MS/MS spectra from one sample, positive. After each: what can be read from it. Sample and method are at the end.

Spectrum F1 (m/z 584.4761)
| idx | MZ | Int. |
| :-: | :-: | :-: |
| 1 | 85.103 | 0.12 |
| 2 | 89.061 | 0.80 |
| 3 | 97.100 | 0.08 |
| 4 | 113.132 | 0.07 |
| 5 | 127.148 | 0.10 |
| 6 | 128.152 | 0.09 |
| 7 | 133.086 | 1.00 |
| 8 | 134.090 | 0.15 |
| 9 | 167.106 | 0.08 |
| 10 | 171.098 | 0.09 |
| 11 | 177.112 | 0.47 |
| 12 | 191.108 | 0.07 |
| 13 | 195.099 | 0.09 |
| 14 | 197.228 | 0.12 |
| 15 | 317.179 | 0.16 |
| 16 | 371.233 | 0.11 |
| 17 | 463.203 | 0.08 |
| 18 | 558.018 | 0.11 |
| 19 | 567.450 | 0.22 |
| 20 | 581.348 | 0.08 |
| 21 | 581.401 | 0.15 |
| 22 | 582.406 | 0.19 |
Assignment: [M+NH4]+ of C30H62O9; a weak lead is CCCCCCCCCCCCCCOCCOCCOCCOCCOCCOCCOCCOCCO or something close to it. This scan alone may not settle the call. Observed at 485 s.
Structure candidates for C30H62O9 [M+NH4]+, most likely first: CCCCCCCCCCCCCCOCCOCCOCCOCCOCCOCCOCCOCCO (53%); something else (47%)
Assigned peaks: m/z 567.450 C30H63O9+; m/z 197.228 C14H29+; m/z 191.108 C12H15O2+; m/z 177.112 C8H17O4+; m/z 167.106 C10H15O2+; m/z 133.086 C6H13O3+; m/z 127.148 C9H19+; m/z 113.132 C8H17+; m/z 97.100 C7H13+; m/z 89.061 C4H9O2+; m/z 85.103 C6H13+

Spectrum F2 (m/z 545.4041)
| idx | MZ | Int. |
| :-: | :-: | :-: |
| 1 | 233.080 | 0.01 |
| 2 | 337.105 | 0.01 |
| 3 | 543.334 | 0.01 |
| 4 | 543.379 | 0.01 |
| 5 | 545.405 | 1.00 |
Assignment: Composition C28H58NaO8+; not identified further. Another ion of the same compound would help confirm this. Observed at 486 s.

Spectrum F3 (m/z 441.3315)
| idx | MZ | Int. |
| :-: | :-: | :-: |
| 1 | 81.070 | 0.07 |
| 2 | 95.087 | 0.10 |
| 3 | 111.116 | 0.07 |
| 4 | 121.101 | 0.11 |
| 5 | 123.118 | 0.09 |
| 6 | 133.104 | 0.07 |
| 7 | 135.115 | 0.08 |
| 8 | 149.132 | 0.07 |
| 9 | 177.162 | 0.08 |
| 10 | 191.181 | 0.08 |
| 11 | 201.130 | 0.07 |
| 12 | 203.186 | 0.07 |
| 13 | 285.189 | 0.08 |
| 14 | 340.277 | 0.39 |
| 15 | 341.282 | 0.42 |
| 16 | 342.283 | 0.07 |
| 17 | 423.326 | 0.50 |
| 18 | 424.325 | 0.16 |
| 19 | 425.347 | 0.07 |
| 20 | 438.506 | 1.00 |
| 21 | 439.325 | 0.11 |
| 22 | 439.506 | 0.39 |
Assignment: By mass alone: 123.118 C9H15+, 111.116 C8H15+, 95.087 C7H11+. Observed at 491 s.

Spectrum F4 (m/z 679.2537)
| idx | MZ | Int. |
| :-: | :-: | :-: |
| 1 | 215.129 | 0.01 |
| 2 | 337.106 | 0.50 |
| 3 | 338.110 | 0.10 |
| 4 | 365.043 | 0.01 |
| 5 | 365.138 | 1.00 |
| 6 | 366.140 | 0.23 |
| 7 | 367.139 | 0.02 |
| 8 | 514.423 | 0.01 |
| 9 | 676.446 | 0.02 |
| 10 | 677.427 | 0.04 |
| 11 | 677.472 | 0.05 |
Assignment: Candidate ion formulas, none certain: C40H39O10+ 0.17. Observed at 491 s.

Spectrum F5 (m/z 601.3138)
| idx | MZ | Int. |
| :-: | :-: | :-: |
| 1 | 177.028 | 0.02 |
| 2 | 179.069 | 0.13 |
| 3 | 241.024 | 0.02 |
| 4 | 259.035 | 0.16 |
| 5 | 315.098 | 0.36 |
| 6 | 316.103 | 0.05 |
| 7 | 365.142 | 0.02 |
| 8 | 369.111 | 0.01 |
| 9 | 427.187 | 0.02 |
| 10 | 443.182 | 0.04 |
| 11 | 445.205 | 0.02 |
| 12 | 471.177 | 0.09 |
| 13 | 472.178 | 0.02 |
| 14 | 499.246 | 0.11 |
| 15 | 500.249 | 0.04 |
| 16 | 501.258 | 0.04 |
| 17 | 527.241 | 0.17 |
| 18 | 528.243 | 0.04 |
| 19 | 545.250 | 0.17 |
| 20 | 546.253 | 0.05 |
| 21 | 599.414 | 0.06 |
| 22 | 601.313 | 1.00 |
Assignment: Ion C28H51NaO10P+, likely [M+Na]+ of C28H51O10P; structure open. This scan alone may not settle the call. Observed at 492 s.
Assigned peaks: m/z 601.313 precursor; m/z 545.250 C24H43NaO10P+; m/z 527.241 C24H41NaO9P+; m/z 471.177 C20H33NaO9P+; m/z 443.182 C19H33NaO8P+; m/z 427.187 C19H33NaO7P+; m/z 369.111 C15H23NaO7P+; m/z 241.024 C8H11NaO5P+; m/z 179.069 C8H12NaO3+; m/z 177.028 C4H11NaO4P+

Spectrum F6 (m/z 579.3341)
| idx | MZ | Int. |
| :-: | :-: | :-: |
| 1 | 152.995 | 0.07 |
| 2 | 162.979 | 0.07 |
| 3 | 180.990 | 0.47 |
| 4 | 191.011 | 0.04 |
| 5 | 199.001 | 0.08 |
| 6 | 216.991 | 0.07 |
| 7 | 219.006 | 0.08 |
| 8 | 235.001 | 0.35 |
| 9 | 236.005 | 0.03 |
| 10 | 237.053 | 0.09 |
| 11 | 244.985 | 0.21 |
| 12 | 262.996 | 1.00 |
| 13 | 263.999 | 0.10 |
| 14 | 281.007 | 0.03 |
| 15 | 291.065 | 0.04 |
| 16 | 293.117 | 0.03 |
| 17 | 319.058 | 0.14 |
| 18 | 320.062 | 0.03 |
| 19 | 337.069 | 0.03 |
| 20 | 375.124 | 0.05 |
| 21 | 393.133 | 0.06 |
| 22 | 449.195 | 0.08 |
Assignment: Ion C28H52O10P+, likely [M+H]+ of C28H51O10P; structure open. This scan alone may not settle the call. Observed at 493 s.
Structure candidates for C28H51O10P [M+H]+, most likely first: CCCCOC(=O)CC(C(=O)OCCCC)P(=O)(OCCCC)C(CC(=O)OCCCC)C(=O)OCCCC (in silico) (13%); something else (87%)
Assigned peaks: m/z 449.195 C20H34O9P+; m/z 393.133 C16H26O9P+; m/z 262.996 C8H8O8P+; m/z 244.985 C8H6O7P+; m/z 237.053 C8H14O6P+; m/z 216.991 C7H6O6P+; m/z 199.001 C4H8O7P+; m/z 180.990 C4H6O6P+; m/z 162.979 C4H4O5P+; m/z 152.995 C3H6O5P+

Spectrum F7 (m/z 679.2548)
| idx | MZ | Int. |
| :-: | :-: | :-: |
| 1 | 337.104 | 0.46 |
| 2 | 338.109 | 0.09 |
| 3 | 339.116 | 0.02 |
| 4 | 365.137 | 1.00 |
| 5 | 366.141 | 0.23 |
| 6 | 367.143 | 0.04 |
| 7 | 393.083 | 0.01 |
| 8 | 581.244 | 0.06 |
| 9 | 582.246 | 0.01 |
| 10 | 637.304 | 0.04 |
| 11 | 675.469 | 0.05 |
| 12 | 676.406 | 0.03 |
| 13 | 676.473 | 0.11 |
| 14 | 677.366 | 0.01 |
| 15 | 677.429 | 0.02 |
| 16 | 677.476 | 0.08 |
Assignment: Candidate ion formulas, none certain: C40H39O10+ 0.16. Observed at 501 s.

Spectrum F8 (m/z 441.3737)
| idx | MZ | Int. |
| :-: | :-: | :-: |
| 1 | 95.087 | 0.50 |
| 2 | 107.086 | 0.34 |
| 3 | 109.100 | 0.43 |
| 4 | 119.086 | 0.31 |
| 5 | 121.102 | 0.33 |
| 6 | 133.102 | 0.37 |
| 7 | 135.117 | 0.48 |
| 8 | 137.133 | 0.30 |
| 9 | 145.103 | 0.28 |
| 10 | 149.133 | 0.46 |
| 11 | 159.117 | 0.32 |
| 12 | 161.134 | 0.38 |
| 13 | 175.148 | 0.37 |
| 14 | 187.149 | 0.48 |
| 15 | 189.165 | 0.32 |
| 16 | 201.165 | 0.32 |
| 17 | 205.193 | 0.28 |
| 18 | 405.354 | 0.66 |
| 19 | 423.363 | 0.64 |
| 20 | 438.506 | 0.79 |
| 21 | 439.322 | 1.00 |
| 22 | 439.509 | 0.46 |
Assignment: Composition C30H49O2+; not identified further. This scan alone may not settle the call. Observed at 502 s.
Structure candidates for C30H52O4 [M+H-2H2O]+, most likely first: Protopanaxatriol, CC(C)=CCCC(C)(O)C1CCC2(C)C1C(O)CC1C3(C)CCC(O)C(C)(C)C3C(O)CC12C (30%); something else (70%)
Assigned peaks: m/z 423.363 C30H47O+; m/z 405.354 C30H45+; m/z 201.165 C15H21+; m/z 189.165 C14H21+; m/z 187.149 C14H19+; m/z 175.148 C13H19+; m/z 161.134 C12H17+; m/z 159.117 C12H15+; m/z 149.133 C11H17+; m/z 145.103 C11H13+; m/z 137.133 C10H17+; m/z 135.117 C10H15+; m/z 133.102 C10H13+; m/z 121.102 C9H13+; m/z 119.086 C9H11+; m/z 109.100 C8H13+; m/z 107.086 C8H11+; m/z 95.087 C7H11+

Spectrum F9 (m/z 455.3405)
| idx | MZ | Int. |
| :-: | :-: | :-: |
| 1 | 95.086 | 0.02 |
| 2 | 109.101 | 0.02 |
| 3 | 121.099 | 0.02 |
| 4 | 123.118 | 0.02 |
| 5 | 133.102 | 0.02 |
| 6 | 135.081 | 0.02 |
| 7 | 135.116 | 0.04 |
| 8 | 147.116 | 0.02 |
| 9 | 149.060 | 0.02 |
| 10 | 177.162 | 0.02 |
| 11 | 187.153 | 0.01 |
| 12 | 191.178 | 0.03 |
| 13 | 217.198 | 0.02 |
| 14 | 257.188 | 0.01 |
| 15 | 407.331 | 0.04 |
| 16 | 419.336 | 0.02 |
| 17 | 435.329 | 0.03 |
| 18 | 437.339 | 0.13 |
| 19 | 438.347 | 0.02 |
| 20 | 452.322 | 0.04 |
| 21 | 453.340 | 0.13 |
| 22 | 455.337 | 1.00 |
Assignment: By mass alone: 133.102 C10H13+, 123.118 C9H15+, 95.086 C7H11+. Observed at 506 s.

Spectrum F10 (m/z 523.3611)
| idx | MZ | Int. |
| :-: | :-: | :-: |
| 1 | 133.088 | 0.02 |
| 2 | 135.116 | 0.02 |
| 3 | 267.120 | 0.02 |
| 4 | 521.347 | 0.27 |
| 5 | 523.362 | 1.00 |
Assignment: Tentative composition C28H52NaO7+. This scan alone may not settle the call. Observed at 517 s.

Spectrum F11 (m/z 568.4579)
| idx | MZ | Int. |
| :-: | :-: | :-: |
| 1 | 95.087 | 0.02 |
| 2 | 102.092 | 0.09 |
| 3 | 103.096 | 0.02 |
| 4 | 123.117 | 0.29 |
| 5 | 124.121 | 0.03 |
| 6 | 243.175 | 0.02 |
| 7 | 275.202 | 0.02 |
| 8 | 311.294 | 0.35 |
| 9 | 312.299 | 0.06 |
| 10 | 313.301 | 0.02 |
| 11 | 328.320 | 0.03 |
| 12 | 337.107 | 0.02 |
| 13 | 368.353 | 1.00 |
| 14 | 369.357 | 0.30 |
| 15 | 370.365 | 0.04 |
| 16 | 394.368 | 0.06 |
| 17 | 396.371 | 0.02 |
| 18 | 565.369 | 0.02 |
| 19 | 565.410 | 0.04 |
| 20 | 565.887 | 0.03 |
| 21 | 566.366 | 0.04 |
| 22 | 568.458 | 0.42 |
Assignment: Ion C33H62NO6+, likely [M+H]+ of C33H61NO6; structure open. Observed at 521 s.
Structure candidates for C33H61NO6 [M+H]+, most likely first: CCCCCCCCCCCCCCCCCC(=O)OCCN1C(C)(C)CC(OC(=O)CCC(=O)O)CC1(C)C (in silico) (22%); something else (78%)
Assigned peaks: m/z 568.458 precursor; m/z 394.368 C25H48NO2+; m/z 368.353 C23H46NO2+; m/z 311.294 C20H39O2+; m/z 123.117 C9H15+; m/z 102.092 C5H12NO+

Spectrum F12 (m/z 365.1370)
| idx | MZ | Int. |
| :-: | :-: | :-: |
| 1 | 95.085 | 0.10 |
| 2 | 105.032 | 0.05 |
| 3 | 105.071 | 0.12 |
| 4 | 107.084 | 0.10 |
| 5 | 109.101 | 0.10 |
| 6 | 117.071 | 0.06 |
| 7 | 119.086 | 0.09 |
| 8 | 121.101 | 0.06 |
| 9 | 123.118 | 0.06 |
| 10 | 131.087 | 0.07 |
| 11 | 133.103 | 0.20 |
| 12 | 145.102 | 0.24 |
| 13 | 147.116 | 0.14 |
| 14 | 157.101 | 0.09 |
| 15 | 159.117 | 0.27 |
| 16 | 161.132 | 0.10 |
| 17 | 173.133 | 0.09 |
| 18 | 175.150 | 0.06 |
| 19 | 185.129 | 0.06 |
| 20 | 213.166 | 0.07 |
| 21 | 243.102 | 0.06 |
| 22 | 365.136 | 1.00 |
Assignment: Tentative composition C22H21O5+. Observed at 526 s.
Assigned peaks: m/z 365.136 precursor; m/z 243.102 C15H15O3+; m/z 159.117 C12H15+; m/z 157.101 C12H13+; m/z 147.116 C11H15+; m/z 145.102 C11H13+; m/z 133.103 C10H13+; m/z 131.087 C10H11+; m/z 121.101 C9H13+; m/z 119.086 C9H11+; m/z 117.071 C9H9+; m/z 109.101 C8H13+; m/z 107.084 C8H11+; m/z 105.071 C8H9+; m/z 95.085 C7H11+

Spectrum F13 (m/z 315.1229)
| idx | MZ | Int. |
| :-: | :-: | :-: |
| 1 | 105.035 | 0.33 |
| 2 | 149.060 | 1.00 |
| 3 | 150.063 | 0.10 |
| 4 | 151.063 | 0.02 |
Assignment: [M+H]+ of C18H18O5; probably Diethylene glycol dibenzoate, O=C(OCCOCCOC(=O)c1ccccc1)c1ccccc1 or a near isomer. Observed at 527 s.
Structure candidates for C18H18O5 [M+H]+, most likely first: Diethylene glycol dibenzoate, O=C(OCCOCCOC(=O)c1ccccc1)c1ccccc1 (42%); something else (58%)
Assigned peaks: m/z 149.060 C9H9O2+; m/z 105.035 C7H5O+

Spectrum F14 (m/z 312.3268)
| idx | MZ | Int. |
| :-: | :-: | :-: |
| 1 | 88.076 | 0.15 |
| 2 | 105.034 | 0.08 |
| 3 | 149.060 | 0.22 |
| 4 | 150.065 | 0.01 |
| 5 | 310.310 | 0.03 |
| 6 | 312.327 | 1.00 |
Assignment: Ion C20H42NO+, likely [M+H]+ of C20H41NO; structure open. Observed at 532 s.

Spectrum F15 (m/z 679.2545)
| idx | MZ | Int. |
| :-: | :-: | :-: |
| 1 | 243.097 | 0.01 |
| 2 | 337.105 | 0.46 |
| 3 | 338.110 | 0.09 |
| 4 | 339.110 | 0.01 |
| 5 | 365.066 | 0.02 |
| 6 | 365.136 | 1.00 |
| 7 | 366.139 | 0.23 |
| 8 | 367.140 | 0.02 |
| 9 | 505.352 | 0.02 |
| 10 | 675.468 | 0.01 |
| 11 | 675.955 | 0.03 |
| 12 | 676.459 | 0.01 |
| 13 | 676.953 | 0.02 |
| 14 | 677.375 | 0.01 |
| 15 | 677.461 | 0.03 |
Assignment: Candidate ion formulas, none certain: C40H39O10+ 0.22. Observed at 532 s.

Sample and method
Species: Homo sapiens
Instrument: maXis
Preparation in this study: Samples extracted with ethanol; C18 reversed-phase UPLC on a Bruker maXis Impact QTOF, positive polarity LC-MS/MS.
Material: feces
Clinical group: healthy late preterm infant
Method: C18 RP-UPLC maXis Impact positive mode
